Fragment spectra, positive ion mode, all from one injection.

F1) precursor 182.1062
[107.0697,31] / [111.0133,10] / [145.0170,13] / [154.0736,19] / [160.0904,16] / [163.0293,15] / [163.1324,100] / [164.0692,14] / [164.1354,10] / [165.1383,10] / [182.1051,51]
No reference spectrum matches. Formula: undetermined. Mass differences fit C2H4 to 154.0736. Elutes at 166 s.

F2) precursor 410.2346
[97.0104,8] [C5H5S+] / [140.0536,7] [C7H10NS+] / [146.0716,5] / [219.0885,6] / [224.1116,20] [C12H18NOS+] / [247.0855,12] / [264.1420,9] [C15H22NOS+] / [342.1872,7] [C21H28NOS+ (CH8O3 lost)] / [374.2138,20] [C22H32NO2S+ (2 H2O lost)] / [375.2139,8] / [376.2211,5] / [390.2078,17] / [391.2116,9] / [392.2243,70] [C22H34NO3S+ (H2O lost)] / [393.2273,17] / [394.2336,6] / [408.2185,28] / [410.2346,100] [C22H36NO4S+ precursor]
Best ion formula, uncertain: C22H36NO4S+. Estimated probability 0.79. Elutes at 167 s.

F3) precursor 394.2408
[97.0100,10] [C5H5S+] / [105.0699,4] / [117.0688,4] [C9H9+] / [119.0844,4] / [129.0701,5] [C10H9+] / [131.0844,4] / [139.0574,5] [C8H11S+] / [140.0526,5] [C7H10NS+] / [143.0851,6] [C11H11+] / [145.1011,4] / [152.0536,5] [C8H10NS+] / [344.2027,6] [C21H30NOS+ (CH6O2 lost)] / [358.2196,38] [C22H32NOS+ (2 H2O lost)] / [359.2213,7] / [376.2304,100] [C22H34NO2S+ (H2O lost)] / [377.2334,22] / [378.2289,8] / [394.2403,59] [C22H36NO3S+ precursor]
Best ion formula, uncertain: C22H36NO3S+. This scan alone may not settle the call. Estimated probability 0.81. Elutes at 172 s.

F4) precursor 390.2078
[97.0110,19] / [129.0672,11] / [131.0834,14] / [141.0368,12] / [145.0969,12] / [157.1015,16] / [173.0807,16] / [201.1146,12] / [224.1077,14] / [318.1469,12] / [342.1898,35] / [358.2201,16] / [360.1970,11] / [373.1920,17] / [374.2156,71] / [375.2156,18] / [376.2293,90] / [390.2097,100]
Best ion formula, uncertain: C22H32NO3S+. This scan alone may not settle the call. Elutes at 176 s.

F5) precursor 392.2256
[97.0123,9] / [99.0259,4] [C5H7S+] / [105.0707,12] [C8H9+] / [131.0847,5] [C10H11+] / [135.0798,6] [C9H11O+] / [140.0528,5] [C7H10NS+] / [161.0958,4] [C11H13O+] / [166.0696,5] / [222.0981,4] / [227.1440,6] [C16H19O+] / [358.2216,5] / [360.1966,7] [C21H30NO2S+ (CH4O lost)] / [374.2162,16] [C22H32NO2S+ (H2O lost)] / [375.2163,6] / [376.2292,18] / [377.2347,4] / [390.2093,22] / [392.2256,100] [C22H34NO3S+ precursor]
Best ion formula, uncertain: C22H34NO3S+. Estimated probability 0.56. Elutes at 179 s.

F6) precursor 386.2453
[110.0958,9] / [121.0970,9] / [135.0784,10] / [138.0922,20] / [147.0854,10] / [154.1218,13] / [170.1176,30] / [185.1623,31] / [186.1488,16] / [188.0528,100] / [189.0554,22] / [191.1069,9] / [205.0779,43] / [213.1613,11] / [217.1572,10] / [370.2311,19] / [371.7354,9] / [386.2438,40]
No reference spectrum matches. Formula: undetermined. By mass alone: 138.0922 C8H12NO+, 110.0958 C7H12N+. Elutes at 180 s.

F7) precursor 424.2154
[107.0488,11] [C7H7O+] / [152.0527,17] [C8H10NS+] / [166.0683,9] [C9H12NS+] / [188.0544,11] [C7H10NO5+] / [194.0623,14] [C10H12NOS+] / [208.0757,10] [C14H10NO+] / [232.0798,22] [C13H14NOS+] / [233.0799,6] [C13H13O4+] / [240.1043,9] [C12H18NO2S+] / [338.1543,7] [C18H26O4S+•] / [356.1657,23] / [374.1763,12] [C21H28NO3S+ (CH6O2 lost)] / [388.1921,28] [C22H30NO3S+ (2 H2O lost)] / [390.2069,10] / [406.2041,31] [C22H32NO4S+ (H2O lost)] / [407.2040,13] / [422.1995,9] / [424.2145,100] [C22H34NO5S+ precursor]
Best ion formula, uncertain: C22H34NO5S+. Estimated probability 0.54. Elutes at 182 s.

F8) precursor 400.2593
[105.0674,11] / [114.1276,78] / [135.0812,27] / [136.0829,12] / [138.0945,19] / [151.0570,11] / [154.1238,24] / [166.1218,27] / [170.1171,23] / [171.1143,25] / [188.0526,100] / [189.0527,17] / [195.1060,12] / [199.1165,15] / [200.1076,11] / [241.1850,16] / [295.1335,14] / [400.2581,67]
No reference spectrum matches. Formula: undetermined. By mass alone: 135.0812 C9H11O+, 114.1276 C7H16N+. Elutes at 186 s.

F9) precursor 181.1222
[93.0719,5] / [95.0852,9] [C7H11+ (C4H6O2 lost)] / [97.0625,7] / [101.0015,8] / [105.0723,7] / [107.0451,3] / [107.0857,19] [C8H11+ (C3H6O2 lost)] / [109.1013,5] [C8H13+ (C3H4O2 lost)] / [121.0627,7] / [121.0995,8] / [123.9920,4] / [130.0760,3] / [135.1157,22] [C10H15+ (CH2O2 lost)] / [139.0743,5] [C8H11O2+ (C3H6 lost)] / [145.0997,10] / [163.1108,26] [C11H15O+ (H2O lost)] / [164.1127,4] / [181.1222,100] [C11H17O2+ precursor]
[M+H]+ of C11H16O2; best candidate, uncertain: Dihydroactinidiolide, CC1(C)CCCC2(C)OC(=O)C=C12. This scan alone may not settle the call. Estimated probability 0.69. Elutes at 195 s.
Possible structures for C11H16O2 [M+H]+ (probability): 69% Dihydroactinidiolide, CC1(C)CCCC2(C)OC(=O)C=C12 | 6% 3,6,6-trimethyl-4,5,7,7a-tetrahydro-1-benzofuran-2-one, CC1=C2CCC(C)(C)CC2OC1=O | 4% 3,4-dimethyl-1-oxaspiro[4.5]dec-3-en-2-one, CC1=C(C)C2(CCCCC2)OC1=O | 21% something else

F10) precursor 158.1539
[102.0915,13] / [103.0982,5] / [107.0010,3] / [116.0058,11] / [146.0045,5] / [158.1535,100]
Best ion formula, uncertain: C9H20NO+. This scan alone may not settle the call. Elutes at 198 s.

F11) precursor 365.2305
[105.0708,9] [C8H9+] / [133.1006,14] [C10H13+] / [137.1010,9] / [143.0848,9] [C11H11+] / [145.1027,9] / [147.1154,19] / [161.1319,16] [C12H17+] / [193.1229,9] [C12H17O2+] / [227.1758,9] / [255.1745,12] [C18H23O+] / [283.1656,9] / [315.1946,32] [C20H27O3+ (CH6O2 lost)] / [316.1978,12] / [331.1862,34] / [333.2037,14] [C20H29O4+ (CH4O lost)] / [347.2222,100] [C21H31O4+ (H2O lost)] / [348.2240,10] / [365.2287,23] [C21H33O5+ precursor]
Likely formula C21H32O5 ([M+H]+, ion C21H33O5+). Estimated probability 0.80. Elutes at 199 s.

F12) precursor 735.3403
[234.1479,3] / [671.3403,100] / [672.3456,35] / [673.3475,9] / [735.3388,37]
Likely formula C37H52N4O8S ([M+Na]+, ion C37H52N4NaO8S+). This ion alone may not settle the call. Estimated probability 0.87. Elutes at 200 s.

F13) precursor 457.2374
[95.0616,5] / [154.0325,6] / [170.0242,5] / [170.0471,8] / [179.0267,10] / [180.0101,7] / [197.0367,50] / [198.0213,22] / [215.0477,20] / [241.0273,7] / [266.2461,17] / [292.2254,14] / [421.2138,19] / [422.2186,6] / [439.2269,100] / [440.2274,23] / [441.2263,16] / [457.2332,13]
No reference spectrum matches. Tentative formulas, best first: C22H37N2O6S+, score 0.25. Mass differences fit H2O to 439.2269, 2 H2O to 421.2138. Elutes at 203 s.

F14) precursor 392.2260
[97.0084,11] / [107.0490,22] [C7H7O+] / [129.0668,13] / [137.0420,26] [C8H9S+] / [138.0386,12] / [140.0511,15] / [152.0491,9] [C11H6N+] / [161.0945,27] / [166.0673,34] [C9H12NS+] / [181.0863,12] [C10H13O3+] / [193.0685,10] [C11H13OS+] / [194.0935,13] [C11H14O3+•] / [342.1884,15] [C21H28NOS+ (CH6O2 lost)] / [357.2014,15] / [360.1984,13] [C21H30NO2S+ (CH4O lost)] / [374.2113,27] / [375.2165,15] / [392.2244,100] [C22H34NO3S+ precursor]
Best ion formula, uncertain: C22H34NO3S+. Estimated probability 0.70. Elutes at 222 s.

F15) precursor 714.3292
[140.1074,2] [C8H14NO+] / [168.1003,3] / [182.0773,3] [C4H12N3O5+] / [188.0506,1] / [189.0999,1] [C9H14N2NaO+] / [246.1586,3] / [295.1623,2] / [321.1787,2] / [323.1756,1] / [324.1777,1] / [367.1834,2] / [389.1469,2] / [482.2612,5] / [483.2642,3] / [555.2389,12] / [556.2390,4] / [629.3364,1] / [714.3301,100] [C37H49N5NaO6S+ precursor]
Likely formula C37H49N5O6S ([M+Na]+, ion C37H49N5NaO6S+). Estimated probability 0.75. Elutes at 243 s.

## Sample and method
Species: Cyanobacteria
Instrument: maXis
Study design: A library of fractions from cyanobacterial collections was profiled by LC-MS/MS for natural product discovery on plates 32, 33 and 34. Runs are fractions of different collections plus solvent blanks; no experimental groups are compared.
Title: Cyanobacteria Plate 32 33 34
MassIVE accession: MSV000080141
